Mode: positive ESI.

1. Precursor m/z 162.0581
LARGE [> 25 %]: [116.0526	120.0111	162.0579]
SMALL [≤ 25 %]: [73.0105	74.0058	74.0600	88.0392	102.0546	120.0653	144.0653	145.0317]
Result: [M+H]+ of C6H11NO2S; best candidate, uncertain: S-allyl-L-cysteine, C=CCSCC(N)C(=O)O. Class: Carboxylic acids and derivatives. RT 3.4 min.
Possible structures for C6H11NO2S [M+H]+ (probability): S-allyl-L-cysteine, C=CCSCC(N)C(=O)O (58%); 6-methylthiomorpholine-3-carboxylic acid, CC1CNC(C(=O)O)CS1 (5%); 5-methylthiomorpholine-3-carboxylic acid, CC1CSCC(C(=O)O)N1 (3%); none of these (34%)
Peaks: m/z 73.0105 C3H5S+ loss of C3H7NO2; m/z 74.0058 C2H4NS+ loss of C4H8O2; m/z 116.0526 C5H10NS+ loss of CH2O2; m/z 120.0111 C3H6NO2S+ loss of C3H6; m/z 145.0317 C6H9O2S+ loss of NH3; m/z 162.0579 precursor

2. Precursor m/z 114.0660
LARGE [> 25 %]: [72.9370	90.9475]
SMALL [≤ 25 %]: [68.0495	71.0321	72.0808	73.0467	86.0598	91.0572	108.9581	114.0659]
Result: Ion formula C4H8N3O+; adduct and structure open. This scan alone may not settle the call. Much of the strong signal is not assigned to this ion. RT 3.4 min.

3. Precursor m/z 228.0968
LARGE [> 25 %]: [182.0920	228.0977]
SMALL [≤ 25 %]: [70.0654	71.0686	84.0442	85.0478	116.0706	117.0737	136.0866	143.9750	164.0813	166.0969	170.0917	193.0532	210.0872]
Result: Likely formula C9H13N3O4 ([M+H]+, ion C9H14N3O4+). Class: Carboxylic acids and derivatives. RT 3.4 min.
Peaks: m/z 70.0654 C4H8N+ loss of C5H6N2O4; m/z 84.0442 C4H6NO+ loss of C5H8N2O3; m/z 116.0706 C5H10NO2+ loss of C4H4N2O2; m/z 136.0866 C7H10N3+ loss of C2H4O4; m/z 164.0813 C8H10N3O+ loss of CH2O2 + H2O; m/z 166.0969 C8H12N3O+ loss of CH2O3; m/z 182.0920 C8H12N3O2+ loss of CH2O2; m/z 210.0872 C9H12N3O3+ loss of H2O; m/z 228.0977 precursor

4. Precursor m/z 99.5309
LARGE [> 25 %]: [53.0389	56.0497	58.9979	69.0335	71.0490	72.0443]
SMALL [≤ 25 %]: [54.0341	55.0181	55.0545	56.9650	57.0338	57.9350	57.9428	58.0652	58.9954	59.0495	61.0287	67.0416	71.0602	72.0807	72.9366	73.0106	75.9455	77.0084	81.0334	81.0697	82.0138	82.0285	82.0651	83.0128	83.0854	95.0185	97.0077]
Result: Unknown. RT 3.4 min.

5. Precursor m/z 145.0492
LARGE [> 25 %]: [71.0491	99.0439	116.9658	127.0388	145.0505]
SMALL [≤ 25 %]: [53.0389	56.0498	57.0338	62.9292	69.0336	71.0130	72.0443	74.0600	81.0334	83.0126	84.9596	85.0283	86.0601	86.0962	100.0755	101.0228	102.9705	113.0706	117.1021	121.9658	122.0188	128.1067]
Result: Ion formula C6H9O4+; adduct and structure open. This scan alone may not settle the call. RT 3.4 min.
Peaks: m/z 53.0389 C4H5+ loss of C2H4O4; m/z 57.0338 C3H5O+ loss of C3H4O3; m/z 71.0491 C4H7O+ loss of C2H2O3; m/z 81.0334 C5H5O+ loss of CH2O2 + H2O; m/z 83.0126 C4H3O2+ loss of C2H6O2; m/z 85.0283 C4H5O2+ loss of C2H4O2; m/z 99.0439 C5H7O2+ loss of CH2O2; m/z 127.0388 C6H7O3+ loss of H2O; m/z 145.0505 precursor

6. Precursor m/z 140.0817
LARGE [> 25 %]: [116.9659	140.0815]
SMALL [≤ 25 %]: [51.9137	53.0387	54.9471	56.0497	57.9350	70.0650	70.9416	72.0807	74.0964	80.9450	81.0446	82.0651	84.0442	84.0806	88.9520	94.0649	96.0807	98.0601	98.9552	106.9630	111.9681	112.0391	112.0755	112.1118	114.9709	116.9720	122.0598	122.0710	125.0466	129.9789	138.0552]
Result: Tentative composition C6H10N3O+. This ion alone may not settle the call. RT 3.4 min.

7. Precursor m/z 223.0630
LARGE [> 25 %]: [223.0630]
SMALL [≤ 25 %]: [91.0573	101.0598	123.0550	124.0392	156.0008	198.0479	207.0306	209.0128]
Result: Reads as siloxane background ion. This scan alone may not settle the call. RT 3.4 min.

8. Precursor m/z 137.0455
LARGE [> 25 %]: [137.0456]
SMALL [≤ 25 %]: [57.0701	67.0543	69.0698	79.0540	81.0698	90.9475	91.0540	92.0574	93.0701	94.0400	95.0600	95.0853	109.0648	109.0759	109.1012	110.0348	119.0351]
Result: Likely formula C5H4N4O ([M+H]+, ion C5H5N4O+). RT 3.4 min.

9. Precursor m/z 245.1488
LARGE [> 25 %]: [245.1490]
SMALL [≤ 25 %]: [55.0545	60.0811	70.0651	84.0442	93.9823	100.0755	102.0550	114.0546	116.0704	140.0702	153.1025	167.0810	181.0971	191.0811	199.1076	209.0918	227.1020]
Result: Tentative composition C11H21N2O4+. RT 3.5 min.
Peaks: m/z 55.0545 C4H7+ loss of C7H14N2O4; m/z 60.0811 C3H10N+ loss of C8H11NO4; m/z 70.0651 C4H8N+ loss of C7H13NO4; m/z 84.0442 C4H6NO+ loss of C7H15NO3; m/z 100.0755 C5H10NO+ loss of C6H11NO3; m/z 102.0550 C4H8NO2+ loss of C7H13NO2; m/z 114.0546 C5H8NO2+ loss of C6H13NO2; m/z 116.0704 C5H10NO2+ loss of C6H11NO2; m/z 140.0702 C7H10NO2+ loss of C4H11NO2; m/z 153.1025 C8H13N2O+ loss of C3H8O3; m/z 167.0810 C8H11N2O2+ loss of C3H10O2; m/z 181.0971 C9H13N2O2+ loss of C2H8O2; m/z 199.1076 C9H15N2O3+ loss of C2H6O; m/z 245.1490 precursor

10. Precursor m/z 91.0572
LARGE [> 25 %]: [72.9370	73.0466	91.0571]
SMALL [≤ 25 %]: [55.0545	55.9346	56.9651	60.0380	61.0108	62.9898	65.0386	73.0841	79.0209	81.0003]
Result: Losses from the precursor: H2O to 73.0466. RT 3.5 min.

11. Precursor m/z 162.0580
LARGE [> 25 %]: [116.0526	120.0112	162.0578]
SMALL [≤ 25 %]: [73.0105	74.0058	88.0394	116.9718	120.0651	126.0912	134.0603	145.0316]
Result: [M+H]+ of C6H11NO2S; best candidate, uncertain: S-allyl-L-cysteine, C=CCSCC(N)C(=O)O. Class: Carboxylic acids and derivatives. RT 3.5 min.
Possible structures for C6H11NO2S [M+H]+ (probability): S-allyl-L-cysteine, C=CCSCC(N)C(=O)O (58%); 6-methylthiomorpholine-3-carboxylic acid, CC1CNC(C(=O)O)CS1 (5%); 5-methylthiomorpholine-3-carboxylic acid, CC1CSCC(C(=O)O)N1 (3%); none of these (34%)
Peaks: m/z 74.0058 C2H4NS+ loss of C4H8O2; m/z 116.0526 C5H10NS+ loss of CH2O2; m/z 120.0112 C3H6NO2S+ loss of C3H6; m/z 145.0316 C6H9O2S+ loss of NH3; m/z 162.0578 precursor

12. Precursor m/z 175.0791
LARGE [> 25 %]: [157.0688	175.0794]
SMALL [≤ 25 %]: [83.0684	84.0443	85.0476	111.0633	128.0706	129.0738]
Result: Ion formula C7H12NO4+; adduct and structure open. The selected precursor is its M+1 isotope peak. RT 3.5 min.

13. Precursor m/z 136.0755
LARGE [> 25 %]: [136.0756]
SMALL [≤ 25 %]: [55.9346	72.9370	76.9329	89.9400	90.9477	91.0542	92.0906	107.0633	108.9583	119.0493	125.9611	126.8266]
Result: Tentative composition C8H10NO+. RT 3.5 min.

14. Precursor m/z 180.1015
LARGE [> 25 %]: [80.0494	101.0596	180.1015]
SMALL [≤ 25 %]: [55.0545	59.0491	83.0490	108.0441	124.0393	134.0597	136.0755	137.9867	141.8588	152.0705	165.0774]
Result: [M]+ of C10H14NO2, probably carboxybutylpyridinium, O=C(O)CCCC[n+]1ccccc1. RT 3.5 min.
Possible structures for C10H14NO2 [M]+ (probability): carboxybutylpyridinium, O=C(O)CCCC[n+]1ccccc1 (75%); none of these (25%)
Peaks: m/z 55.0545 C4H7+ loss of C6H7NO2; m/z 80.0494 C5H6N+ loss of C5H8O2; m/z 83.0490 C5H7O+ loss of C5H7NO; m/z 101.0596 C5H9O2+ loss of C5H5N; m/z 108.0441 C6H6NO+ loss of C4H8O; m/z 134.0597 C8H8NO+ loss of C2H6O; m/z 136.0755 C8H10NO+ loss of C2H4O; m/z 152.0705 C8H10NO2+ loss of C2H4; m/z 180.1015 precursor

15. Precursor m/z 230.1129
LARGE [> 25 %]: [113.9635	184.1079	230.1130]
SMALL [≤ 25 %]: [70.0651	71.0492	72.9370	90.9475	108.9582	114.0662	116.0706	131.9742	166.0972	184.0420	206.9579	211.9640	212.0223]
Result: Tentative composition C9H16N3O4+. RT 3.5 min.
Peaks: m/z 70.0651 C4H8N+ loss of C5H8N2O4; m/z 71.0492 C4H7O+ loss of C5H9N3O3; m/z 114.0662 C4H8N3O+ loss of C5H8O3; m/z 116.0706 C5H10NO2+ loss of C4H6N2O2; m/z 166.0972 C8H12N3O+ loss of CH2O2 + H2O; m/z 184.1079 C8H14N3O2+ loss of CH2O2; m/z 230.1130 precursor

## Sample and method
Species: Homo sapiens
Treatment: omnivore diet
Material: stool
Method: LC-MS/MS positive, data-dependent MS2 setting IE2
Extract: wet
Study: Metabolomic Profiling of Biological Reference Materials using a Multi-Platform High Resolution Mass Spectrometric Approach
